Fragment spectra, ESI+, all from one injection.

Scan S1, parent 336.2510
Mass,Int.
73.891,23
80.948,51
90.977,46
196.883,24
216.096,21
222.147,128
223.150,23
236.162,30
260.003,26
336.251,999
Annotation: Best ion formula, uncertain: C18H35NNaO3+. This scan alone may not settle the call. tR 272 s.

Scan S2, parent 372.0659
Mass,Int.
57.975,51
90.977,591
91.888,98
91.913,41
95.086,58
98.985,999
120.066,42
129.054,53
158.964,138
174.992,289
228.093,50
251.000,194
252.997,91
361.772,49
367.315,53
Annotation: Reads as inorganic or metal-containing ion. This scan alone may not settle the call. tR 277 s.

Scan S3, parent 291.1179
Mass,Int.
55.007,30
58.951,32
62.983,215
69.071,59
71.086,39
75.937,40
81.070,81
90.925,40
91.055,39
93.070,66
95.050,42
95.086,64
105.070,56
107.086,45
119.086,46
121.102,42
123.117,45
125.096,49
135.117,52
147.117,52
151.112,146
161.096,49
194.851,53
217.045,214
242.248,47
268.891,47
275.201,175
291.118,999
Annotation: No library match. No formula scored well. Small ions: 161.096 C11H13O+, 151.112 C10H15O+, 147.117 C11H15+, 125.096 C8H13O+, 121.102 C9H13+, 119.086 C9H11+, 107.086 C8H11+, 105.070 C8H9+, 95.086 C7H11+, 95.050 C6H7O+, 93.070 C7H9+, 91.055 C7H7+, 81.070 C6H9+, 69.071 C5H9+. Often a marker: 91.055 (benzyl or tropylium); isomers are possible. tR 270 s.

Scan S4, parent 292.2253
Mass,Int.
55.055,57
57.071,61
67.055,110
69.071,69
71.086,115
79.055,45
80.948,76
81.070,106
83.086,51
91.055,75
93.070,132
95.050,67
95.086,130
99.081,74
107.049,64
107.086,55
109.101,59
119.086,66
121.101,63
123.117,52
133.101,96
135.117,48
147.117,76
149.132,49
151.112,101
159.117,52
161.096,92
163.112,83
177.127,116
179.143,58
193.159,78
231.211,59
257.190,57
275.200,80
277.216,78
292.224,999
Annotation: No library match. No formula scored well. Mass differences fit NH3 to 275.200. Small ions: 159.117 C12H15+, 133.101 C10H13+, 123.117 C9H15+, 119.086 C9H11+, 109.101 C8H13+, 99.081 C6H11O+, 95.086 C7H11+, 91.055 C7H7+, 83.086 C6H11+, 81.070 C6H9+, 79.055 C6H7+, 71.086 C5H11+. Often a marker: 91.055 (benzyl or tropylium); isomers are possible. tR 274 s.

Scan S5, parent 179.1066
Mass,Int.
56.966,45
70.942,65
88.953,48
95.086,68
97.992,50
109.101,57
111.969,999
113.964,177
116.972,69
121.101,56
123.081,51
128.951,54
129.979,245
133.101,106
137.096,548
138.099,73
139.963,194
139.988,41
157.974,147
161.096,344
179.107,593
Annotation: Likely formula C11H14O2 ([M+H]+, ion C11H15O2+). Some main peaks are unassigned, so the spectrum may be mixed. tR 276 s.

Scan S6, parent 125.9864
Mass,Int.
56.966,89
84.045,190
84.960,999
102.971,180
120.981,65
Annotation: Probably not a sample metabolite as such: calcium adduct ion, CaC3H4NO2+. tR 284 s.

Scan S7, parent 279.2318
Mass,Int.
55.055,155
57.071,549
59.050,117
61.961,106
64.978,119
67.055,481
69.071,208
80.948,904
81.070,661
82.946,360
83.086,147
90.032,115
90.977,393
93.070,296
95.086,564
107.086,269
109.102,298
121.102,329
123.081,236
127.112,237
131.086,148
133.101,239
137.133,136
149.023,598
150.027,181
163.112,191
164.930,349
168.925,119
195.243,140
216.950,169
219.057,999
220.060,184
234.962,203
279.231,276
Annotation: Ion formula C18H31O2+; adduct and structure open. Class: Fatty Acyls. tR 271 s.
Fragment ions: m/z 55.055 C4H7+; m/z 57.071 C4H9+; m/z 59.050 C3H7O+; m/z 67.055 C5H7+; m/z 69.071 C5H9+; m/z 81.070 C6H9+; m/z 83.086 C6H11+; m/z 93.070 C7H9+; m/z 95.086 C7H11+; m/z 107.086 C8H11+; m/z 109.102 C8H13+; m/z 121.102 C9H13+; m/z 123.081 C8H11O+; m/z 127.112 C8H15O+; m/z 131.086 C10H11+; m/z 133.101 C10H13+; m/z 137.133 C10H17+; m/z 163.112 C11H15O+; m/z 279.231 C18H31O2+ precursor

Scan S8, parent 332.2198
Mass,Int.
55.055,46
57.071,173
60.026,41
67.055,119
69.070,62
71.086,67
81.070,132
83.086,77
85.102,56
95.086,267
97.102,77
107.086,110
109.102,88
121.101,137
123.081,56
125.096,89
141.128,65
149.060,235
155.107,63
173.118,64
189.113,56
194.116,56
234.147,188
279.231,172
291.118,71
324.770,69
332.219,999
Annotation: Best ion formula, uncertain: C18H31NNaO3+. This scan alone may not settle the call. tR 271 s.
Fragment ions: m/z 55.055 C4H7+; m/z 57.071 C4H9+; m/z 67.055 C5H7+; m/z 69.070 C5H9+; m/z 71.086 C5H11+; m/z 81.070 C6H9+; m/z 83.086 C6H11+; m/z 85.102 C6H13+; m/z 95.086 C7H11+; m/z 97.102 C7H13+; m/z 107.086 C8H11+; m/z 109.102 C8H13+; m/z 121.101 C9H13+; m/z 123.081 C8H11O+; m/z 125.096 C8H13O+; m/z 141.128 C9H17O+; m/z 149.060 C9H9O2+; m/z 155.107 C9H15O2+; m/z 173.118 C9H17O3+; m/z 194.116 C9H17NNaO2+; m/z 234.147 C12H21NNaO2+ loss of C6H10O; m/z 332.219 C18H31NNaO3+ precursor

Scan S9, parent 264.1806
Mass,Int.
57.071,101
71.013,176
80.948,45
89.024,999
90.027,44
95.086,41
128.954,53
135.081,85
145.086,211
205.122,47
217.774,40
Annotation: [M+NH4]+ of C12H22O5, probably dibutyl (s)-malate, CCCCOC(=O)CC(O)C(=O)OCCCC. tR 270 s.
Candidates for C12H22O5 [M+NH4]+, with the chance of each: 71% dibutyl (s)-malate, CCCCOC(=O)CC(O)C(=O)OCCCC; 29% none of these
Fragment ions: m/z 57.071 C4H9+; m/z 71.013 C3H3O2+; m/z 89.024 C3H5O3+; m/z 95.086 C7H11+; m/z 135.081 C9H11O+; m/z 145.086 C7H13O3+

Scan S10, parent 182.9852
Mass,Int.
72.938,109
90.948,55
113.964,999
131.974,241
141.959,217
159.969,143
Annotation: Reads as inorganic or metal-containing ion. tR 275 s.

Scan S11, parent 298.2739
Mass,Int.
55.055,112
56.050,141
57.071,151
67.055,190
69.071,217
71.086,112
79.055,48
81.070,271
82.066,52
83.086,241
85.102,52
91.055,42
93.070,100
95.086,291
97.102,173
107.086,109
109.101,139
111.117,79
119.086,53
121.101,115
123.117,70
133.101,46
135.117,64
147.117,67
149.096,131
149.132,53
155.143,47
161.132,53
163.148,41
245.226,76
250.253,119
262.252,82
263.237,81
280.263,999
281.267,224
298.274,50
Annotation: Ion formula C18H36NO2+; adduct and structure open. tR 276 s.
Fragment ions: m/z 55.055 C4H7+; m/z 56.050 C3H6N+; m/z 57.071 C4H9+; m/z 67.055 C5H7+; m/z 69.071 C5H9+; m/z 71.086 C5H11+; m/z 79.055 C6H7+; m/z 81.070 C6H9+; m/z 82.066 C5H8N+; m/z 83.086 C6H11+; m/z 85.102 C6H13+; m/z 91.055 C7H7+; m/z 93.070 C7H9+; m/z 95.086 C7H11+; m/z 97.102 C7H13+; m/z 107.086 C8H11+; m/z 109.101 C8H13+; m/z 111.117 C8H15+; m/z 119.086 C9H11+; m/z 121.101 C9H13+; m/z 123.117 C9H15+; m/z 133.101 C10H13+; m/z 135.117 C10H15+; m/z 147.117 C11H15+; m/z 149.096 C10H13O+; m/z 149.132 C11H17+; m/z 155.143 C10H19O+; m/z 161.132 C12H17+; m/z 163.148 C12H19+; m/z 245.226 C18H29+ loss of 2 H2O + NH3; m/z 250.253 C17H32N+ loss of CH4O2; m/z 263.237 C18H31O+ loss of H2O + NH3; m/z 298.274 C18H36NO2+ precursor

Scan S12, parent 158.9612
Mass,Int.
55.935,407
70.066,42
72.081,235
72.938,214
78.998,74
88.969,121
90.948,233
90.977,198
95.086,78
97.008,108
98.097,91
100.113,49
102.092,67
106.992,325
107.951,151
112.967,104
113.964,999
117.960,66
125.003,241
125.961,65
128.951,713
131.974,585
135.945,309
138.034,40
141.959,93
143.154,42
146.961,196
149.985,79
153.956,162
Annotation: Reads as inorganic or metal-containing ion. tR 273 s.

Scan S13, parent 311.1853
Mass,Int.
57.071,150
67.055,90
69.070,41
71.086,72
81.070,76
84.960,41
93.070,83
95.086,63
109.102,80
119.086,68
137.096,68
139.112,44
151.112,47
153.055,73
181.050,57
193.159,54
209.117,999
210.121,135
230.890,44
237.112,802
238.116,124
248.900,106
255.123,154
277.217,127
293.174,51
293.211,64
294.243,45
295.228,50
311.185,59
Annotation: Likely formula C17H26O5 ([M+H]+, ion C17H27O5+). tR 273 s.
Fragment ions: m/z 57.071 C4H9+; m/z 67.055 C5H7+; m/z 69.070 C5H9+; m/z 71.086 C5H11+; m/z 81.070 C6H9+; m/z 93.070 C7H9+; m/z 95.086 C7H11+; m/z 109.102 C8H13+; m/z 119.086 C9H11+; m/z 137.096 C9H13O+; m/z 139.112 C9H15O+; m/z 151.112 C10H15O+; m/z 153.055 C8H9O3+; m/z 181.050 C9H9O4+; m/z 193.159 C13H21O+; m/z 209.117 C12H17O3+; m/z 237.112 C13H17O4+ loss of C4H10O; m/z 255.123 C13H19O5+ loss of C4H8; m/z 311.185 C17H27O5+ precursor

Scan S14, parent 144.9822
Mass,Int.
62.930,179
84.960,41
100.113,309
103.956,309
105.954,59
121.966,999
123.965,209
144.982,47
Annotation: Reads as inorganic or metal-containing ion. tR 284 s.

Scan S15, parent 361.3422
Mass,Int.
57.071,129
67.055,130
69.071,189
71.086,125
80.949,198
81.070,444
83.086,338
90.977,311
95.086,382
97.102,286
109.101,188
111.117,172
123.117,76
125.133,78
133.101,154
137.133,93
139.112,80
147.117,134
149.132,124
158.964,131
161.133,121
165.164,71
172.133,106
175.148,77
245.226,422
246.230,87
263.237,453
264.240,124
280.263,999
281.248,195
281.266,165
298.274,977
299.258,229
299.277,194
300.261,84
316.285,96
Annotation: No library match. No formula scored well. Small ions: 161.133 C12H17+, 149.132 C11H17+, 147.117 C11H15+, 139.112 C9H15O+, 137.133 C10H17+, 133.101 C10H13+, 125.133 C9H17+, 123.117 C9H15+, 111.117 C8H15+, 109.101 C8H13+, 97.102 C7H13+, 95.086 C7H11+, 83.086 C6H11+, 81.070 C6H9+, 71.086 C5H11+. tR 275 s.

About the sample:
Species: Homo sapiens
Instrument: Q Exactive
Study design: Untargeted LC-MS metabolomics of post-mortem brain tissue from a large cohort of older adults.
Material: brain tissue
Study: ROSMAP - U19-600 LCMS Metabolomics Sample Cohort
Keywords: brain
